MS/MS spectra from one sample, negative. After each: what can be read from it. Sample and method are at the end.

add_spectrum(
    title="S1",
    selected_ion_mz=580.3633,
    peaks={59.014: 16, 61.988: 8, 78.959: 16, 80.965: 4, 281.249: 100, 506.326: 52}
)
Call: Tentatively the lipid LPC 18:1 (C26H52NO7P, [M+CH3COO]-). Collision energy 27.5.
Assigned peaks: 59.014: C2H3O2-; 78.959: O3P-; 281.249: C18H33O2-; 506.326: C25H49NO7P-

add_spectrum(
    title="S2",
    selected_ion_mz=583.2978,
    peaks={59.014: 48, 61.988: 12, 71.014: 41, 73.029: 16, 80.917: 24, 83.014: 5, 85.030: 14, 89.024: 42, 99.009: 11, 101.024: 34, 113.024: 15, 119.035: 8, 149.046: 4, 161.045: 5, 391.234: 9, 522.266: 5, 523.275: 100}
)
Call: Best ion formula, uncertain: C26H47O14-. Collision energy 27.5.
Assigned peaks: 59.014: C2H3O2-; 71.014: C3H3O2-; 73.029: C3H5O2-; 83.014: C4H3O2-; 85.030: C4H5O2-; 89.024: C3H5O3-; 99.009: C4H3O3-; 101.024: C4H5O3-; 113.024: C5H5O3-; 119.035: C4H7O4-; 149.046: C5H9O5-; 161.045: C6H9O5-; 391.234: C19H35O8-; 523.275: C24H43O12-

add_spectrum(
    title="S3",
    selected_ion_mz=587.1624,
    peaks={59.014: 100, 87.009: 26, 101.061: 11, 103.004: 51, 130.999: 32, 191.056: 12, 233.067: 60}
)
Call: Ranked ion formulas (unconfirmed): C25H31O16-, score 0.84. The first would be C25H32O16 as [M-H]-. Assuming C25H31O16-: fragment formulas: 233.067 C9H13O7-, 191.056 C7H11O6-, 130.999 C4H3O5-, 103.004 C3H3O4-, 101.061 C5H9O2-, 87.009 C3H3O3-, 59.014 C2H3O2-. Collision energy 27.5.

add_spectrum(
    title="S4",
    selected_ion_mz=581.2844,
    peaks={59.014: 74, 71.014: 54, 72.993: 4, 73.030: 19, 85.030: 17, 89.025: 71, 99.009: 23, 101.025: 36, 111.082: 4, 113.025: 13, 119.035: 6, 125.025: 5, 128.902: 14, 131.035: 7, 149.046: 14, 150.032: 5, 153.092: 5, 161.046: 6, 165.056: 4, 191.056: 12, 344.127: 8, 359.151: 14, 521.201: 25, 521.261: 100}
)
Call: Fragments with one fitting formula: 149.046 C5H9O5-, 125.025 C6H5O3-, 119.035 C4H7O4-, 113.025 C5H5O3-, 101.025 C4H5O3-, 99.009 C4H3O3-, 89.025 C3H5O3-, 85.030 C4H5O2-, 73.030 C3H5O2-, 71.014 C3H3O2-, 59.014 C2H3O2-. Collision energy 27.5.

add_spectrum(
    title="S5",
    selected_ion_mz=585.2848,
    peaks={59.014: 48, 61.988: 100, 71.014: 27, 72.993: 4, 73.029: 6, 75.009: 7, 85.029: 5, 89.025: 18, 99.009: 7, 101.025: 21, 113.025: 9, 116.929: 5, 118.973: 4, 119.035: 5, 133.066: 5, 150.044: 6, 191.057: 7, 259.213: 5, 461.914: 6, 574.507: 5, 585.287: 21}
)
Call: Best ion formula, uncertain: C31H42ClN4O5-. Collision energy 27.5.
Assigned peaks: 59.014: C2H3O2-; 71.014: C3H3O2-; 72.993: C2HO3-; 73.029: C3H5O2-; 75.009: C2H3O3-; 85.029: C4H5O2-; 89.025: C3H5O3-; 99.009: C4H3O3-; 101.025: C4H5O3-; 113.025: C5H5O3-; 119.035: C4H7O4-; 133.066: C9H9O-; 150.044: C4H9ClN3O-; 191.057: C8H7N4O2-; 585.287: C31H42ClN4O5- (precursor)

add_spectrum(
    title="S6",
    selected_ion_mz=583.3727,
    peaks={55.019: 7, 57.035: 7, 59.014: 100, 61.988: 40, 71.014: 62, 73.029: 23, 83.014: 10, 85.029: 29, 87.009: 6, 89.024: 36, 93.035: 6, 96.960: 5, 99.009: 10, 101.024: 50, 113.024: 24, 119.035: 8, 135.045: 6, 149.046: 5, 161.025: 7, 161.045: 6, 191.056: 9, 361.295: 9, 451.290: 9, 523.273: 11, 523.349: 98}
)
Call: Fragments with one fitting formula: 149.046 C5H9O5-, 119.035 C4H7O4-, 113.024 C5H5O3-, 101.024 C4H5O3-, 99.009 C4H3O3-, 93.035 C6H5O-, 89.024 C3H5O3-, 87.009 C3H3O3-, 85.029 C4H5O2-, 83.014 C4H3O2-, 73.029 C3H5O2-, 71.014 C3H3O2-, 59.014 C2H3O2-, 57.035 C3H5O-, 55.019 C3H3O-. Collision energy 27.5.

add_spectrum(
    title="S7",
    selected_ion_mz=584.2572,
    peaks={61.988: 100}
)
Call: Ranked ion formulas (unconfirmed): C24H42NO15-, score 0.40. Collision energy 27.5.

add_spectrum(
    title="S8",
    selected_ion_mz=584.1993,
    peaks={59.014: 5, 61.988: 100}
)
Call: Ranked ion formulas (unconfirmed): C26H34NO14-, score 0.59. Fragments with one fitting formula: 59.014 C2H3O2-. Collision energy 27.5.

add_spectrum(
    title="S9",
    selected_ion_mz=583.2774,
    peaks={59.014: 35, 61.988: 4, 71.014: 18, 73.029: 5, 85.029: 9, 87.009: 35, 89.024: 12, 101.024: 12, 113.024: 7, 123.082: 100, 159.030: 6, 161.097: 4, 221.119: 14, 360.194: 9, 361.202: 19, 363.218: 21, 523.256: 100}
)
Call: Ranked ion formulas (unconfirmed): C29H43O12-, score 0.24. Precursor loses C2H4O2 to 523.256. Fragments with one fitting formula: 123.082 C8H11O-, 113.024 C5H5O3-, 101.024 C4H5O3-, 89.024 C3H5O3-, 87.009 C3H3O3-, 85.029 C4H5O2-, 73.029 C3H5O2-, 71.014 C3H3O2-, 59.014 C2H3O2-. Collision energy 27.5.

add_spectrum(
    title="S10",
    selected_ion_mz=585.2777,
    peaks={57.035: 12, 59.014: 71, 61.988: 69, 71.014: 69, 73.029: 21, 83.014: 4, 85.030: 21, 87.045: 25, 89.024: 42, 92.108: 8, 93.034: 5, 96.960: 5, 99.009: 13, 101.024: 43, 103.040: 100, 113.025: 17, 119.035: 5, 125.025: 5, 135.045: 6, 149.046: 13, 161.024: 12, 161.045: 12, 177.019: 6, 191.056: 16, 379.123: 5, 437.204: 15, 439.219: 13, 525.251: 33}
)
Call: Ranked ion formulas (unconfirmed): C26H41N4O11-, score 0.84. Assuming C26H41N4O11-: assigned ions: 191.056 C7H11O6-, 177.019 C9H5O4-, 161.045 C6H9O5-, 161.024 C9H5O3-, 149.046 C5H9O5-, 135.045 C8H7O2-, 125.025 C6H5O3-, 119.035 C4H7O4-, 113.025 C5H5O3-, 103.040 C4H7O3-, 101.024 C4H5O3-, 99.009 C4H3O3-, 93.034 C6H5O-, 89.024 C3H5O3-, 87.045 C4H7O2-, 85.030 C4H5O2-, 83.014 C4H3O2-, 73.029 C3H5O2-, 71.014 C3H3O2-, 59.014 C2H3O2-, 57.035 C3H5O-. Precursor loses C6H10O4 to 439.219. Collision energy 27.5.

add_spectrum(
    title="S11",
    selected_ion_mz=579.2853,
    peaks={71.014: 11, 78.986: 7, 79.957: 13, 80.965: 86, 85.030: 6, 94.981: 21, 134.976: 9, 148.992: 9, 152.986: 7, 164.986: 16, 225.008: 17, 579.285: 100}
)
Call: Likely the lipid SQMG 18:2 (C27H48O11S, [M-H]-). Collision energy 27.5.
Assigned peaks: 71.014: C3H3O2-; 78.986: CH3O2S-; 80.965: HO3S-; 85.030: C4H5O2-; 94.981: CH3O3S-; 134.976: C3H3O4S-; 148.992: C4H5O4S-; 152.986: C3H5O5S-; 164.986: C4H5O5S-; 225.008: C6H9O7S-; 579.285: C27H47O11S- (precursor)

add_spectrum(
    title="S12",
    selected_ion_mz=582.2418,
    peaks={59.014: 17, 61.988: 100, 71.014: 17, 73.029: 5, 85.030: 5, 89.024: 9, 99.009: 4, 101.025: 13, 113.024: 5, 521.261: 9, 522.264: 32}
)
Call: Fragments with one fitting formula: 113.024 C5H5O3-, 101.025 C4H5O3-, 89.024 C3H5O3-, 85.030 C4H5O2-, 71.014 C3H3O2-, 59.014 C2H3O2-. Collision energy 27.5.

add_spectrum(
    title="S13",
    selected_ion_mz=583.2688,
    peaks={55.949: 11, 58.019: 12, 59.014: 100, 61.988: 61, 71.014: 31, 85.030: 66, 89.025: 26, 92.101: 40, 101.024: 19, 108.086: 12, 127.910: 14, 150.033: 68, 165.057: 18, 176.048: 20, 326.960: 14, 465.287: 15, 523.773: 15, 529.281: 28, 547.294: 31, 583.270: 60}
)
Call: Precursor loses HCl to 547.294. Fragments with one fitting formula: 101.024 C4H5O3-, 89.025 C3H5O3-, 85.030 C4H5O2-, 71.014 C3H3O2-, 59.014 C2H3O2-. Collision energy 27.5.

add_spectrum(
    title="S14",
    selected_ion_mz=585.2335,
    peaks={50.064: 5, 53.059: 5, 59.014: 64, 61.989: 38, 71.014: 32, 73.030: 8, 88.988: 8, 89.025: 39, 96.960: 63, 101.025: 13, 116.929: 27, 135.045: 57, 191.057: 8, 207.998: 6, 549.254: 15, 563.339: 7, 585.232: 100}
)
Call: Best ion formula, uncertain: C31H37O11-. Collision energy 27.5.
Assigned peaks: 59.014: C2H3O2-; 71.014: C3H3O2-; 73.030: C3H5O2-; 88.988: C2HO4-; 89.025: C3H5O3-; 101.025: C4H5O3-; 135.045: C8H7O2-; 191.057: C7H11O6-; 585.232: C31H37O11- (precursor)

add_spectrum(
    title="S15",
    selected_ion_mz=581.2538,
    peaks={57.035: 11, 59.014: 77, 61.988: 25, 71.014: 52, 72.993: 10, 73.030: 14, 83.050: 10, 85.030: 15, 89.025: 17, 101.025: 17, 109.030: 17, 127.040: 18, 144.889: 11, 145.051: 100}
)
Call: Ranked ion formulas (unconfirmed): C36H37O7-, score 0.83. Assuming C36H37O7-: main product ions: 145.051 C6H9O4-, 127.040 C6H7O3-, 109.030 C6H5O2-, 101.025 C4H5O3-, 89.025 C3H5O3-, 85.030 C4H5O2-, 83.050 C5H7O-, 73.030 C3H5O2-, 72.993 C2HO3-, 71.014 C3H3O2-, 59.014 C2H3O2-, 57.035 C3H5O-. Collision energy 27.5.

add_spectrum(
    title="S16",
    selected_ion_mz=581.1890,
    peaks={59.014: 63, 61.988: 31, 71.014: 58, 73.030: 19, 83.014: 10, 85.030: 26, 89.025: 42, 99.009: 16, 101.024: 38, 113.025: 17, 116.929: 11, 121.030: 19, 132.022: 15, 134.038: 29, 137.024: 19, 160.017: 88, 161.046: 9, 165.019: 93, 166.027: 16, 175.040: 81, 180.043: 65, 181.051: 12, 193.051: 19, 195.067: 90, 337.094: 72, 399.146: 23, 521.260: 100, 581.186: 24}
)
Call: The ion is C27H33O14-. Collision energy 27.5.
Assigned peaks: 59.014: C2H3O2-; 71.014: C3H3O2-; 73.030: C3H5O2-; 83.014: C4H3O2-; 85.030: C4H5O2-; 89.025: C3H5O3-; 99.009: C4H3O3-; 101.024: C4H5O3-; 113.025: C5H5O3-; 121.030: C7H5O2-; 134.038: C8H6O2-•; 137.024: C7H5O3-; 161.046: C6H9O5-; 165.019: C8H5O4-; 166.027: C8H6O4-•; 175.040: C10H7O3-; 180.043: C9H8O4-•; 181.051: C9H9O4-; 193.051: C10H9O4-; 195.067: C10H11O4-; 337.094: C16H17O8-; 399.146: C22H23O7-; 581.186: C27H33O14- (precursor)

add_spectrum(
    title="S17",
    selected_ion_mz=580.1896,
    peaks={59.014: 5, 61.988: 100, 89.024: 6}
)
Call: Ranked ion formulas (unconfirmed): C23H34NO16-, score 0.43. Fragments with one fitting formula: 89.024 C3H5O3-. Collision energy 27.5.

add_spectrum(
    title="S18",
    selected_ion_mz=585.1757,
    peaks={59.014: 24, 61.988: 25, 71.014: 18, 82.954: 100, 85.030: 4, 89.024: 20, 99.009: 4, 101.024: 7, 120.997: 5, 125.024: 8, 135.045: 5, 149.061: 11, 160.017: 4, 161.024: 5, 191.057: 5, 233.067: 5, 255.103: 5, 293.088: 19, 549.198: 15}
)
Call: Fragments with one fitting formula: 125.024 C6H5O3-, 101.024 C4H5O3-, 89.024 C3H5O3-, 71.014 C3H3O2-, 59.014 C2H3O2-. Collision energy 27.5.

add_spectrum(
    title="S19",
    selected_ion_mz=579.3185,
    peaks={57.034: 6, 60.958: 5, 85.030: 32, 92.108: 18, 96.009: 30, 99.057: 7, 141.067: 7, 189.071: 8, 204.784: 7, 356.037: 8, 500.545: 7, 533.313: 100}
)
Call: Ranked ion formulas (unconfirmed): C32H43N4O6-, score 0.41. Precursor loses CH2O2 to 533.313. Fragments with one fitting formula: 141.067 C6H9N2O2-, 99.057 C4H7N2O-, 96.009 C4H2NO2-, 85.030 C4H5O2-, 57.034 C3H5O-. Collision energy 27.5.

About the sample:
Organism listed for the study: Crataegus pinnatifida
Instrument: Q Exactive
Project: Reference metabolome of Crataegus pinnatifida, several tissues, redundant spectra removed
